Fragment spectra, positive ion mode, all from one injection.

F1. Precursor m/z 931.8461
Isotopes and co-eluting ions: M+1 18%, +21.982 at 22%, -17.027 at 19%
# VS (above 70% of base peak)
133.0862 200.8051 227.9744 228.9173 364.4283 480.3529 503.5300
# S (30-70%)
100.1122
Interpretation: Best ion formula, uncertain: C58H111N2O6+. This ion alone may not settle the call. tR 747 s. CE 35.

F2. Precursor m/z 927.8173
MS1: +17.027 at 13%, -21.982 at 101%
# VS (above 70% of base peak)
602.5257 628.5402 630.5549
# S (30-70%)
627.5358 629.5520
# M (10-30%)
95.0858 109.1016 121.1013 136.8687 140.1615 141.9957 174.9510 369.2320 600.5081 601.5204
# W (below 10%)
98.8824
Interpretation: Fragments with one fitting formula: 121.1013 C9H13+, 109.1016 C8H13+, 95.0858 C7H11+. tR 748 s. CE 35.

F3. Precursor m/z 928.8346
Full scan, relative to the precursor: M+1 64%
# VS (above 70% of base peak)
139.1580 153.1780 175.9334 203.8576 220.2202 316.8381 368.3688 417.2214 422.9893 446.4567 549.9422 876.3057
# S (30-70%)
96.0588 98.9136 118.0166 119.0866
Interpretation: Best ion formula, uncertain: C59H110NO6+. Some main peaks are unassigned, so the spectrum may be mixed. tR 750 s. CE 35.

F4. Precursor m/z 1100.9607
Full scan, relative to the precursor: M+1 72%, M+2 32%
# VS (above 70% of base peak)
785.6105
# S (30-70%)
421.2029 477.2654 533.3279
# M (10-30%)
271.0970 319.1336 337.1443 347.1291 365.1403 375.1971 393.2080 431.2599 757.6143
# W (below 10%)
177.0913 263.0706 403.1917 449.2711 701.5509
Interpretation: Best ion formula, uncertain: C72H126NO6+. This scan alone may not settle the call. Estimated probability 0.72. tR 752 s. CE 35.

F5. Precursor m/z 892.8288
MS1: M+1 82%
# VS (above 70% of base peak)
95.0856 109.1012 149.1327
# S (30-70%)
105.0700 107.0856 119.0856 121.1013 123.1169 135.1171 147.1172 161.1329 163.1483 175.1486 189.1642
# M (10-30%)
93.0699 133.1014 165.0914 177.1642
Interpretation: Best ion formula, uncertain: C56H108NO6+. tR 752 s. CE 35.

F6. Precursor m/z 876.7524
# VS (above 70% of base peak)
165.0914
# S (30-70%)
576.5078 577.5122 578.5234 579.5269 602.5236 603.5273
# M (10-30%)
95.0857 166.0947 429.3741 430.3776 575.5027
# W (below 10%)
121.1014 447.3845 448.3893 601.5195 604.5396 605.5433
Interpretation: Fragments with one fitting formula: 165.0914 C10H13O2+, 121.1014 C9H13+, 95.0857 C7H11+. The spectrum may be mixed. tR 753 s. CE 35.

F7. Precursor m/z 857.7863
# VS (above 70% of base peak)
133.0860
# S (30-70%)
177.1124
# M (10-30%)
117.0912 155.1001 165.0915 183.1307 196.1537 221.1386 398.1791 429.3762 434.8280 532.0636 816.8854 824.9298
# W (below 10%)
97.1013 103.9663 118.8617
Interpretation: Fragments with one fitting formula: 165.0915 C10H13O2+, 117.0912 C6H13O2+, 97.1013 C7H13+. tR 753 s. CE 35.

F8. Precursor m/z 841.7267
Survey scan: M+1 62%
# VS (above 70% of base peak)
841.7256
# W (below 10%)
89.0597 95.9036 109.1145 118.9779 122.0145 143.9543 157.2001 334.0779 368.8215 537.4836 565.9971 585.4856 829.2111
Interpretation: Best ion formula, uncertain: C52H98NaO6+. This scan alone may not settle the call. tR 754 s. CE 35.

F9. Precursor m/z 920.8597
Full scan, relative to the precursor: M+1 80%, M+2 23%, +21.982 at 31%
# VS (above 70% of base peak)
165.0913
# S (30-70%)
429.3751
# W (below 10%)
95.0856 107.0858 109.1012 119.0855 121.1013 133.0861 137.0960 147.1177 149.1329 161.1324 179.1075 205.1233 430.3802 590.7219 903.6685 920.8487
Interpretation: Fragments with one fitting formula: 165.0913 C10H13O2+, 121.1013 C9H13+, 109.1012 C8H13+, 95.0856 C7H11+. tR 754 s. CE 35.

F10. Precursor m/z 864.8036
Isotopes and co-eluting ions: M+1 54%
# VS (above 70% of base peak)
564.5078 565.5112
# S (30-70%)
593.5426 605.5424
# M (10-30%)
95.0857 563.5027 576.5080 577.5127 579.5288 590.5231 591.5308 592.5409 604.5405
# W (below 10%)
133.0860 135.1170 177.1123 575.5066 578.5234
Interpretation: Best ion formula, uncertain: C54H106NO6+. tR 754 s. CE 35.

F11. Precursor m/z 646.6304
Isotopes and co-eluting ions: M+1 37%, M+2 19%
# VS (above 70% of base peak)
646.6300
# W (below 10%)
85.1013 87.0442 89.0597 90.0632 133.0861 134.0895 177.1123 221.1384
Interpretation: Fragments with one fitting formula: 89.0597 C4H9O2+, 87.0442 C4H7O2+, 85.1013 C6H13+. tR 755 s. CE 35.

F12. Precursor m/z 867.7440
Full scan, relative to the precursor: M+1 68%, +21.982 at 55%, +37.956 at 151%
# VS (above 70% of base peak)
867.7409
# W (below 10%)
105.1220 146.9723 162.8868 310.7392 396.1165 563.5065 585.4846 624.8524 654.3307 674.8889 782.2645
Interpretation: Best ion formula, uncertain: C56H99O6+. This scan alone may not settle the call. tR 756 s. CE 35.

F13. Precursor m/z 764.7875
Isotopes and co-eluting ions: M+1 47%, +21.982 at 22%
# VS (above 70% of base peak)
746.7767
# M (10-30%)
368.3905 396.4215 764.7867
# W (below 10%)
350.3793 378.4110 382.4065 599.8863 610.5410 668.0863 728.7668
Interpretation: Losses from the precursor: H2O to 746.7767. A weak lead: Cer 50:0;O2, C50H101NO3, [M+H]+. Estimated probability 0.52. tR 756 s. CE 35.

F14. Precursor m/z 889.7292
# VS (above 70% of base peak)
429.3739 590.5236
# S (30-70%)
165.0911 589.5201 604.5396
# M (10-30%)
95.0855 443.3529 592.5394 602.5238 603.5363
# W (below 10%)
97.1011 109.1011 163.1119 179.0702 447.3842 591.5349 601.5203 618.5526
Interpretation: Fragments with one fitting formula: 163.1119 C11H15O+, 109.1011 C8H13+, 97.1011 C7H13+, 95.0855 C7H11+. The spectrum may be mixed. tR 758 s. CE 35.

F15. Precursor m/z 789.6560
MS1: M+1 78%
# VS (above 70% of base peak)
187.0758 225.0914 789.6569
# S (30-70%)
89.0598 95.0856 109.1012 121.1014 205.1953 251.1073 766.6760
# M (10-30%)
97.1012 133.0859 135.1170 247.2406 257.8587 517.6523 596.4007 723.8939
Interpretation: Best ion formula, uncertain: C56H85O2+. Estimated probability 0.58. tR 758 s. CE 35.
Structure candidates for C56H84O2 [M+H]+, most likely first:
- 0.15 CC(C)=CCCC(C)=CCCC(C)=CCCC(C)=CCCC(C)=CCCC(C)=CCCC(C)CCCC(C)CCCC(C)=CCC1=C(C)C(=O)c2ccccc2C1=O
- 0.08 CC(C)=CCCC(C)CCCC(C)=CCCC(C)=CCCC(C)=CCCC(C)=CCCC(C)=CCCC(C)=CCCC(C)=CCc1c(C)c(O)c2ccccc2c1O
- 0.77 something else

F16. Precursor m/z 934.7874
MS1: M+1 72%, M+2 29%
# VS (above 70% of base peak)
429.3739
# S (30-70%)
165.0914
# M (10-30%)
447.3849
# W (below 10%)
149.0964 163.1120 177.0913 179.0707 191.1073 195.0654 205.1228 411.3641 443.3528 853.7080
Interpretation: Tentatively Cc1c(C)c2c(c(C)c1O)CC(CC(=O)OC1Cc3c(C)c(O)c(C)c(C)c3OC1(C)CCCC(C)CCCC(C)CCCC(C)C)C(C)(CCCC(C)CCCC(C)CCCC(C)C)O2 or a related isomer (C60H100O6, [M+NH4]+). Estimated probability 0.51. tR 759 s. CE 35.
Structure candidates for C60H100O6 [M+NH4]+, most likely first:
- 0.46 Cc1c(C)c2c(c(C)c1O)CC(CC(=O)OC1Cc3c(C)c(O)c(C)c(C)c3OC1(C)CCCC(C)CCCC(C)CCCC(C)C)C(C)(CCCC(C)CCCC(C)CCCC(C)C)O2
- 0.54 something else

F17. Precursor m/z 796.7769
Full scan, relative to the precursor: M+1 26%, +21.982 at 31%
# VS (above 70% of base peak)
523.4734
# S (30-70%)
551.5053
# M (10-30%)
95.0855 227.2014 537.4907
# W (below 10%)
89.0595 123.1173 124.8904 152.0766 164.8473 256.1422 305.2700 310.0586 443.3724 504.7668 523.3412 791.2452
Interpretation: Best ion formula, uncertain: C50H102NO5+. Some main peaks are unassigned, so the spectrum may be mixed. tR 759 s. CE 35.

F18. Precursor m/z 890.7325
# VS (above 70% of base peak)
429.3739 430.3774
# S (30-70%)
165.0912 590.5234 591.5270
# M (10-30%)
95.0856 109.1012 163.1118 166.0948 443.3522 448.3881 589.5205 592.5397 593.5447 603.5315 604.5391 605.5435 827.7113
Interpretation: Fragments with one fitting formula: 163.1118 C11H15O+, 109.1012 C8H13+, 95.0856 C7H11+. The spectrum may be mixed. tR 761 s. CE 35.

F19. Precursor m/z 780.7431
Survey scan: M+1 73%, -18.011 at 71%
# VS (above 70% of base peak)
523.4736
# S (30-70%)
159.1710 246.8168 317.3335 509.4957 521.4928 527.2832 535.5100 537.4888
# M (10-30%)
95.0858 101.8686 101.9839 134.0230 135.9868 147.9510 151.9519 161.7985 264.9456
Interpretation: Best ion formula, uncertain: C49H98NO5+. This scan alone may not settle the call. tR 763 s. CE 35.

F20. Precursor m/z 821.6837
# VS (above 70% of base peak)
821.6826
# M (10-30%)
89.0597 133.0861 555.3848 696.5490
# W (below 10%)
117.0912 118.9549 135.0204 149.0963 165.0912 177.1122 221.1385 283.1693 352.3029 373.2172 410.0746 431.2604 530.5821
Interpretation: Fragments with one fitting formula: 149.0963 C10H13O+, 117.0912 C6H13O2+, 89.0597 C4H9O2+. The spectrum may be mixed. tR 765 s. CE 35.

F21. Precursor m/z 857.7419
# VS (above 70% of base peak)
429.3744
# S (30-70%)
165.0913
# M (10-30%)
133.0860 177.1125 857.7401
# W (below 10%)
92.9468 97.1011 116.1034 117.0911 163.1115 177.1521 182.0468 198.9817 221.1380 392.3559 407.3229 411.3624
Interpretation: Possibly a dimer of the ion at 429.3744. Fragments with one fitting formula: 165.0913 C10H13O2+, 163.1115 C11H15O+, 117.0911 C6H13O2+. The spectrum may be mixed. tR 766 s. CE 35.

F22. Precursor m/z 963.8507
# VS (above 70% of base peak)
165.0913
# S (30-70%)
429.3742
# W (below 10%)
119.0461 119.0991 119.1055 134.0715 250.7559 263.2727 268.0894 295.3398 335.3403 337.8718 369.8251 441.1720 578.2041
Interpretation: Fragments with one fitting formula: 165.0913 C10H13O2+, 134.0715 C7H8N3+. tR 766 s. CE 35.

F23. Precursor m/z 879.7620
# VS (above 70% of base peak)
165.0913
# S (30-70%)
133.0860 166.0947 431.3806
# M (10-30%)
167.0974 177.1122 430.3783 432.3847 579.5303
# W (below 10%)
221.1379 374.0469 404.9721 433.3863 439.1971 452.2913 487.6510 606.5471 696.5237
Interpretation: Fragments with one fitting formula: 165.0913 C10H13O2+. The spectrum may be mixed. tR 767 s. CE 35.

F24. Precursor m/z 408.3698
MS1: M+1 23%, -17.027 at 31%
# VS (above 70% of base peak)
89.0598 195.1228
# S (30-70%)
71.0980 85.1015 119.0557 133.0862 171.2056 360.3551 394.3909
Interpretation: Best ion formula, uncertain: C22H50NO5+. Estimated probability 0.53. tR 767 s. CE 35.
Structure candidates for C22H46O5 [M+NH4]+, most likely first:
- 0.39 2-[2-[2-(2-tetradecoxyethoxy)ethoxy]ethoxy]ethanol, CCCCCCCCCCCCCCOCCOCCOCCOCCO
- 0.61 something else

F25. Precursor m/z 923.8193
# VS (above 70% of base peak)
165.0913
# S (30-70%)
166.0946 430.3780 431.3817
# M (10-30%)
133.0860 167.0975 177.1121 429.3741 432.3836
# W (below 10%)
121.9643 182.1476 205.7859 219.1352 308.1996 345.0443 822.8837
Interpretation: Fragments with one fitting formula: 165.0913 C10H13O2+. The spectrum may be mixed. tR 767 s. CE 35.

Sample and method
Sample origin: Homo sapiens
Acquired on: Obitrap ID-X Tribrid
Run details: material: tibial bone; decomposition stage: Skeletonised; time: 219 days post-mortem; clinical group: deceased body donor; method: reversed-phase C18, positive ESI, lipidomics
Title: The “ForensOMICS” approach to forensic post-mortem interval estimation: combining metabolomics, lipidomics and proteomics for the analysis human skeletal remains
